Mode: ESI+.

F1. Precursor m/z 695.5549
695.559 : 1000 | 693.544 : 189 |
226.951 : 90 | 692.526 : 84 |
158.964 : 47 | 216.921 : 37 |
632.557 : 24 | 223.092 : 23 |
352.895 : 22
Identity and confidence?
Likely inorganic or metal-containing ion. It comes off at 12.0 min.

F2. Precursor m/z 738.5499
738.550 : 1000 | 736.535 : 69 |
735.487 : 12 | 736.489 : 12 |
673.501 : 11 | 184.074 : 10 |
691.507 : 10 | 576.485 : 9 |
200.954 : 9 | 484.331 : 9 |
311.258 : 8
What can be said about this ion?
Tentative composition C40H77NNaO9+. This scan alone may not settle the call. It comes off at 9.8 min.

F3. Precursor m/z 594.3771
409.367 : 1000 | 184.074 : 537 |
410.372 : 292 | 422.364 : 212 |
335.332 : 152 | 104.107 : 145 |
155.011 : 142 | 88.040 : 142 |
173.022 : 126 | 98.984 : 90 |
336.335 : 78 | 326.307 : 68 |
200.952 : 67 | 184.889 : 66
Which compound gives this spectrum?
Ion C29H57NO9P+, likely [M+H]+ of C29H56NO9P; structure open. Likely class: Glycerophospholipids. It comes off at 8.9 min.
Peak assignments: 88.040: C3H6NO2+; 98.984: H4O4P+; 104.107: C5H14NO+; 155.011: C3H8O5P+; 173.022: C3H10O6P+; 184.074: C5H15NO4P+; 335.332: C23H43O+; 409.367: C26H49O3+

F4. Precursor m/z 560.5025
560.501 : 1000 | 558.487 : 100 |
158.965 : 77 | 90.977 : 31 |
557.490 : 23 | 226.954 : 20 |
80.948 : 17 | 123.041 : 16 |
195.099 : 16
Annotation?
Likely inorganic or metal-containing ion. This scan alone may not settle the call. It comes off at 11.1 min.

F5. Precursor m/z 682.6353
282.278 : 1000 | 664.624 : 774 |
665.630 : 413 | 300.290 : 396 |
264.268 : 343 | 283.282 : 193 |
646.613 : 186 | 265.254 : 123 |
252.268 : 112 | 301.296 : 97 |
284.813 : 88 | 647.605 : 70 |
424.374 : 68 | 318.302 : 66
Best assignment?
A weak lead: Cer 42:1;O4, C42H83NO5, [M+H]+. It comes off at 9.6 min.
Peak assignments: 252.268: C17H34N+; 264.268: C18H34N+; 282.278: C18H36NO+; 300.290: C18H38NO2+; 646.613: C42H80NO3+ (loss of 2 H2O); 664.624: C42H82NO4+ (loss of H2O)

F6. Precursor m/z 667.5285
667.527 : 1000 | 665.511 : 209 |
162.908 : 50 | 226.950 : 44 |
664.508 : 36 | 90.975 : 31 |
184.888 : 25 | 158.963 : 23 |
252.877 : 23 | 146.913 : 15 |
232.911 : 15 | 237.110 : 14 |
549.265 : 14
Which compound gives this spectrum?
Likely inorganic or metal-containing ion. It comes off at 11.0 min.

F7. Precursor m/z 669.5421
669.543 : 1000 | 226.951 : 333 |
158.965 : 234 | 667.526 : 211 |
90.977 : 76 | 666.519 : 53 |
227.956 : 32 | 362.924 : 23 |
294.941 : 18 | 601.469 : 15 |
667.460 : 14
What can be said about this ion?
Likely inorganic or metal-containing ion. It comes off at 11.5 min.

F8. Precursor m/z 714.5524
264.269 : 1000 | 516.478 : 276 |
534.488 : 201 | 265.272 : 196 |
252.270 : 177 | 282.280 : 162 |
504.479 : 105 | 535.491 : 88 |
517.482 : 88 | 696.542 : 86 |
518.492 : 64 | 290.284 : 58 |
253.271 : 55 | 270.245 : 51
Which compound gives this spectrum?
A weak lead: HexCer 34:2;O3, C40H75NO9, [M+H]+. It comes off at 9.6 min.
Peak assignments: 252.270: C17H34N+; 264.269: C18H34N+; 282.280: C18H36NO+; 290.284: C20H36N+; 504.479: C33H62NO2+; 516.478: C34H62NO2+; 534.488: C34H64NO3+; 696.542: C40H74NO8+ (loss of H2O)

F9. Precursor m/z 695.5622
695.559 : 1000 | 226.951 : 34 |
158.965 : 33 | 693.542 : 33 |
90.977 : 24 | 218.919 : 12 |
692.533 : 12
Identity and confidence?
Likely inorganic or metal-containing ion. It comes off at 12.0 min.

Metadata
Species: Kyphosus vaigiensis
MS platform: maXis
Preparation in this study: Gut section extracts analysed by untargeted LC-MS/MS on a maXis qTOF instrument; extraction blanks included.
Setting: farmed
Treatment: mixed Sargassum and Gracilaria diet
Material: gut (foregut or midgut)
Dataset: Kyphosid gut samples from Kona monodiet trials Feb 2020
